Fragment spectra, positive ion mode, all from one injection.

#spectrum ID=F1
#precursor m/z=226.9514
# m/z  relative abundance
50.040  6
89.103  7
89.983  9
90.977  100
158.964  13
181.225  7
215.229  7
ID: Reads as inorganic or metal-containing ion. RT 5.7 min.

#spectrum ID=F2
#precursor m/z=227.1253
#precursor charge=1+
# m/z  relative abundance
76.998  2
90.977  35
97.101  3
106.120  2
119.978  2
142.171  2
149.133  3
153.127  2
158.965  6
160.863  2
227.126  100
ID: Best ion formula, uncertain: C10H20NaO4+. This scan alone may not settle the call. RT 5.7 min.

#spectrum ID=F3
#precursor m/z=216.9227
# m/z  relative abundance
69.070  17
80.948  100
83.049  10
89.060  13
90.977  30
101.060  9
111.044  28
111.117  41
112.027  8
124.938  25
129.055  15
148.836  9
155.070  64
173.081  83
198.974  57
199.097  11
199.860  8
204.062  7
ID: Likely salt cluster ion: C2H2O4ClNa4+. RT 5.7 min.

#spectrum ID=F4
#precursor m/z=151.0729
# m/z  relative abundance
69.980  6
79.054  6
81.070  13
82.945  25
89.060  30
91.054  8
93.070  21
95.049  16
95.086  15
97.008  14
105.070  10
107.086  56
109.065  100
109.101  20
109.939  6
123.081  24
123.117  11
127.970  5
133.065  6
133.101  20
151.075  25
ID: C9H11O2+; most likely C9H10O2 as [M+H]+. No structure assigned. RT 5.8 min.
Annotated peaks: 151.075 precursor; 133.065 C9H9O+ (H2O lost); 123.081 C8H11O+ (CO lost); 109.065 C7H9O+ (C2H2O lost); 107.086 C8H11+ (CO2 lost); 105.070 C8H9+ (CH2O2 lost); 95.086 C7H11+ (C2O2 lost); 95.049 C6H7O+ (C3H4O lost); 93.070 C7H9+ (C2H2O2 lost); 91.054 C7H7+ (C2H4O2 lost); 81.070 C6H9+ (C3H2O2 lost); 79.054 C6H7+ (C3H4O2 lost)

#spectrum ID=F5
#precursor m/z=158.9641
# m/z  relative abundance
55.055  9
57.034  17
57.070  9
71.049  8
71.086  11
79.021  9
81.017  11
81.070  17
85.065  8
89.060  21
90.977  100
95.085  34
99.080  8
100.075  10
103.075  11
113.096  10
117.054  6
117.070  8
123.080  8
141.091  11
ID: Not annotated. RT 5.8 min.

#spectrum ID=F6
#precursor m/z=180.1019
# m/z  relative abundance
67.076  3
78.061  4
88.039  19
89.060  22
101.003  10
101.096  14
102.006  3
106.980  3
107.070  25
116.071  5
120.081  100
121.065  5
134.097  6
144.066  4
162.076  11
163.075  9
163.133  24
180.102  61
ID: [M+H]+ of C10H13NO2; a weak lead is Methyl l-phenylalaninate, COC(=O)C(N)Cc1ccccc1 or something close to it. RT 5.8 min.
Annotated peaks: 180.102 precursor; 163.075 C10H11O2+ (NH3 lost); 134.097 C9H12N+ (CH2O2 lost); 121.065 C8H9O+ (C2H5NO lost); 120.081 C8H10N+ (C2H4O2 lost); 116.071 C5H10NO2+ (C5H4 lost); 88.039 C3H6NO2+ (C7H8 lost)
Chance of each structure for C10H13NO2 [M+H]+: Methyl l-phenylalaninate, COC(=O)C(N)Cc1ccccc1: 35%; something else: 65%

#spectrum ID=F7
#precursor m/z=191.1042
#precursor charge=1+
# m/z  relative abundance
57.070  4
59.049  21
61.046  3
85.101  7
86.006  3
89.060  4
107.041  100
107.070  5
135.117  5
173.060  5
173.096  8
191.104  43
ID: Best ion formula, uncertain: C10H16NaO2+. This scan alone may not settle the call. Much of the strong signal is not assigned to this ion. RT 5.8 min.

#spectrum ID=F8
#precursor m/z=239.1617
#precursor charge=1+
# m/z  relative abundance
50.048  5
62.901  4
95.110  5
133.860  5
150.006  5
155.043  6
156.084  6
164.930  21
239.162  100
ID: Best ion formula, uncertain: C12H24NaO3+. This ion alone may not settle the call. RT 5.8 min.

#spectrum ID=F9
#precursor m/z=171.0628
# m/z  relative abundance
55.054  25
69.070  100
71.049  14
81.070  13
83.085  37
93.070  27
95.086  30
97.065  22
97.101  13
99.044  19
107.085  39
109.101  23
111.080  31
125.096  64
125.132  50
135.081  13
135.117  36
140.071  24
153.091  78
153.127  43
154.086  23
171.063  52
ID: C6H12NaO4+; most likely C6H12O4 as [M+Na]+. No structure assigned. RT 5.8 min.

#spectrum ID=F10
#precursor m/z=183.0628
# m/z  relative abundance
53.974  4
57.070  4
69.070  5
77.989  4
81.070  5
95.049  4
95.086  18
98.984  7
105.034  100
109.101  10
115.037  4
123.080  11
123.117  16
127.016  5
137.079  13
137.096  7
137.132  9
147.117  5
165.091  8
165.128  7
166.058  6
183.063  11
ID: Best ion formula, uncertain: C7H12NaO4+. RT 5.8 min.
Annotated peaks: 183.063 precursor; 105.034 C7H5O+ (H7NaO3 lost); 95.049 C6H7O+ (CH5NaO3 lost); 81.070 C6H9+; 69.070 C5H9+; 57.070 C4H9+
Chance of each structure for C7H12O4 [M+Na]+: 3,3-Dimethylglutaric acid, CC(C)(CC(=O)O)CC(=O)O: 8%; 2,2-dimethylglutaric acid, CC(C)(CCC(=O)O)C(=O)O: 6%; something else: 86%

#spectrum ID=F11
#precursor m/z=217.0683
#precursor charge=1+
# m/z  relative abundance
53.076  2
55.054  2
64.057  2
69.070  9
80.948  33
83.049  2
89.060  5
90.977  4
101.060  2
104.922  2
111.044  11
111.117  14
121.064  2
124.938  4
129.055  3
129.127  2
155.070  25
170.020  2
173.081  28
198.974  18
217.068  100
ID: Best ion formula, uncertain: C7H14NaO6+. May be an in-source fragment. RT 5.8 min.

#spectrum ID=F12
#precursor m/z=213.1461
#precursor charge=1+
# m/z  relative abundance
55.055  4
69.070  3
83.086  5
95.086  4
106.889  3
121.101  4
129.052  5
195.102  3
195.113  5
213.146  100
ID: C10H22NaO3+; most likely C10H22O3 as [M+Na]+. No structure assigned. This ion alone may not settle the call. RT 5.8 min.
Annotated peaks: 213.146 precursor; 129.052 C4H10NaO3+ (C6H12 lost); 95.086 C7H11+; 83.086 C6H11+; 69.070 C5H9+; 55.055 C4H7+

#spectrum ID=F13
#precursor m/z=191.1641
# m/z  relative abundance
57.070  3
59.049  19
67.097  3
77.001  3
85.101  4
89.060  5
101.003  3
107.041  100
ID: Best ion formula, uncertain: C10H23O3+. Much of the strong signal is not assigned to this ion. RT 5.8 min.

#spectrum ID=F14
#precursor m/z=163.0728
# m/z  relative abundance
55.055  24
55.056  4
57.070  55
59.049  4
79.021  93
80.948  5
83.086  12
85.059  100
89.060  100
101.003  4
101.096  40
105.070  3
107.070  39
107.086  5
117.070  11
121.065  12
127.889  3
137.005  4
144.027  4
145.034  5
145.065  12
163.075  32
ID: C10H11O2+; most likely C10H10O2 as [M+H]+. No structure assigned. RT 5.8 min.

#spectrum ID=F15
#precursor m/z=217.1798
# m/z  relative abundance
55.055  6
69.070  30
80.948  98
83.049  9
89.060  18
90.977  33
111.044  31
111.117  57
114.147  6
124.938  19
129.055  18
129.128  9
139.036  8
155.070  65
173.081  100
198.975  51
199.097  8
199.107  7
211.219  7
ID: Best ion formula, uncertain: C12H25O3+. RT 5.8 min.

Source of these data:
Listed for the study as a whole: Synechococcus, environmental samples
MS platform: Q Exactive HF
Preparation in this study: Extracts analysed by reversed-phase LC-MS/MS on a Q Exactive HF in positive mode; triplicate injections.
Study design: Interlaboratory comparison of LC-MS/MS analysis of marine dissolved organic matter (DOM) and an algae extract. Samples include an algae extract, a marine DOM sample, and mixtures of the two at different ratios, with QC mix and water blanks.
This injection: method: positive mode LC-MS/MS, Q Exactive HF; material: algae extract
Data set: DOM Interlab-LCMS 2021 - Lab24
Tags: InterLab Study, DOM
